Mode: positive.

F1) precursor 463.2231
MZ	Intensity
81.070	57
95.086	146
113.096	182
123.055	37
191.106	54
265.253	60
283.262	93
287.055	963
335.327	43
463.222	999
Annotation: By mass alone: 113.096 C7H13O+, 95.086 C7H11+, 81.070 C6H9+. No formula scored well. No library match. Elutes at 346 s.

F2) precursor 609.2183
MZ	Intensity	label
238.884	12
275.129	12
281.156	11
287.164	27
297.149	23
299.164	182	C19H23O3+
315.159	999	C19H23O4+
325.143	33
343.154	79	C20H23O5+
361.164	748	C20H25O6+
Annotation: C29H37O14+; most likely C29H36O14 as [M+H]+. No structure assigned. Elutes at 346 s.

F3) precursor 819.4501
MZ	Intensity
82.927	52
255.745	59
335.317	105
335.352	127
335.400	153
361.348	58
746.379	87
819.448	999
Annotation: Ion formula C42H68NaO14+; adduct and structure open. Another ion of the same compound would help confirm this. Elutes at 357 s.

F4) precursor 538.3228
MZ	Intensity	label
83.086	47	C6H11+
85.029	62	C4H5O2+
95.086	59	C7H11+
127.039	83	C6H7O3+
135.116	75	C10H15+
153.128	46	C10H17O+
219.210	53	C16H27+
237.221	114	C16H29O+
255.231	893	C16H31O2+
273.242	999	C16H33O3+
Annotation: C25H48NO11+; most likely C25H44O11 as [M+NH4]+. No structure assigned. This scan alone may not settle the call. Elutes at 360 s.

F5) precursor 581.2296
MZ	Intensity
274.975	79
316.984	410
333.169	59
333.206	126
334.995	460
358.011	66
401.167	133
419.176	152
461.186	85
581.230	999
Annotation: Losses from the precursor: C6H10O5 to 419.176, C6H12O6 to 401.167. No formula scored well. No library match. Elutes at 362 s.

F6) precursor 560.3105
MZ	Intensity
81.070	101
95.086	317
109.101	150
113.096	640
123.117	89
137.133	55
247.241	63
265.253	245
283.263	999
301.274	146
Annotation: By mass alone: 137.133 C10H17+, 123.117 C9H15+, 113.096 C7H13O+, 109.101 C8H13+, 95.086 C7H11+, 81.070 C6H9+. No formula scored well. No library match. Elutes at 362 s.

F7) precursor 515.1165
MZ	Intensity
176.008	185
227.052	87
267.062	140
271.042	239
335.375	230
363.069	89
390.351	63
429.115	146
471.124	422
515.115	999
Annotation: C23H24NaO12+; most likely C23H24O12 as [M+Na]+. No structure assigned. Elutes at 365 s.

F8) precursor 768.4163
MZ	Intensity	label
127.039	146	C6H7O3+
187.148	88	C14H19+
191.179	96	C14H23+
335.358	95
335.396	119
393.314	172	C28H41O+
421.312	183	C29H41O2+
439.320	999	C29H43O3+
457.331	300	C29H45O4+
485.326	117	C30H45O5+
Annotation: Likely CC1(C)CCC2(C(=O)O)CCC3(C)C(=CCC4C5(C)CC(O)C(O)C(C)(C(=O)OC6OC(COC(=O)CC(=O)O)C(O)C(O)C6O)C5CCC43C)C2C1 or a close isomer (C39H58O14, [M+NH4]+). Elutes at 367 s.
Candidates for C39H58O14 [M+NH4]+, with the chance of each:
  CC1(C)CCC2(C(=O)O)CCC3(C)C(=CCC4C5(C)CC(O)C(O)C(C)(C(=O)OC6OC(COC(=O)CC(=O)O)C(O)C(O)C6O)C5CCC43C)C2C1: 0.45
  none of these: 0.55

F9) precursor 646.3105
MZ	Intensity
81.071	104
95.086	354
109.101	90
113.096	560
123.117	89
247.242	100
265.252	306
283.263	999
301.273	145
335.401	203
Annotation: By mass alone: 123.117 C9H15+, 113.096 C7H13O+, 109.101 C8H13+, 95.086 C7H11+, 81.071 C6H9+. No formula scored well. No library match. Elutes at 376 s.

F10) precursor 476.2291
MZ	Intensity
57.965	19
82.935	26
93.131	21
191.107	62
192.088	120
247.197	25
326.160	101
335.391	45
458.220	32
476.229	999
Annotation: Losses from the precursor: H2O to 458.220. Formula candidates: C25H34NO8+ (54% of fragment height). The first would be C25H33NO8 as [M+H]+. If C25H34NO8+: fragments: 458.220 C25H32NO7+, 326.160 C16H24NO6+, 192.088 C7H14NO5+, 191.107 C12H15O2+. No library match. Elutes at 378 s.

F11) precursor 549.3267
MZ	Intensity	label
81.070	277	C6H9+
83.086	228	C6H11+
95.086	999	C7H11+
97.102	204	C7H13+
109.101	320	C8H13+
113.096	982	C7H13O+
123.117	232	C9H15+
127.039	213	C6H7O3+
265.253	371	C18H33O+
283.262	574	C18H35O2+
Annotation: C27H49O11+; most likely C27H48O11 as [M+H]+. No structure assigned. Elutes at 385 s.

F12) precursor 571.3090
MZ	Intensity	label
81.070	128	C6H9+
83.086	179	C6H11+
93.070	145	C7H9+
95.086	108	C7H11+
97.102	180	C7H13+
107.086	99	C8H11+
121.101	179	C9H13+
135.117	110	C10H15+
527.318	365
571.310	999	precursor
Annotation: C29H47O11+; most likely C29H46O11 as [M+H]+. No structure assigned. Another ion of the same compound would help confirm this. Elutes at 386 s.

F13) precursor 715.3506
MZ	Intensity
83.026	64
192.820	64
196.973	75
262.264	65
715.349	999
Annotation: Ion formula probably C33H56NaO15+. Another ion of the same compound would help confirm this. Elutes at 387 s.

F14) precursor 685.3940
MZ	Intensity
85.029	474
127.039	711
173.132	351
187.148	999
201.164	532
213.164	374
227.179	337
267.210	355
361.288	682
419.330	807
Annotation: Losses from the precursor: C12H20O10 to 361.288. Formula candidates: C39H57O10+ (96% of fragment height). The first would be C39H56O10 as [M+H]+. If C39H57O10+: peaks explained: 419.330 C30H43O+, 361.288 C27H37+, 267.210 C20H27+, 227.179 C17H23+, 213.164 C16H21+, 201.164 C15H21+, 187.148 C14H19+, 173.132 C13H17+, 127.039 C6H7O3+, 85.029 C4H5O2+. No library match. Elutes at 398 s.

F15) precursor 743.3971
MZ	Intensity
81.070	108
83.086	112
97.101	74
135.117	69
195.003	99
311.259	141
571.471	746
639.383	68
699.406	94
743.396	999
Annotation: Ion formula probably C39H60NaO12+. Another ion of the same compound would help confirm this. Elutes at 401 s.

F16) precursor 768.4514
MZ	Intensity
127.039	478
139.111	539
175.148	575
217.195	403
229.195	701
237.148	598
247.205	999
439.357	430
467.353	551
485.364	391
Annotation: No formula scored well. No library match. Elutes at 426 s.

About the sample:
Species: Melissa officinalis
MS platform: Orbitrap Fusion
Material: stem
Setting: botanical garden, adult live plants
Dataset: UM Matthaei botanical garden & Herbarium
Keywords: Plant peptides
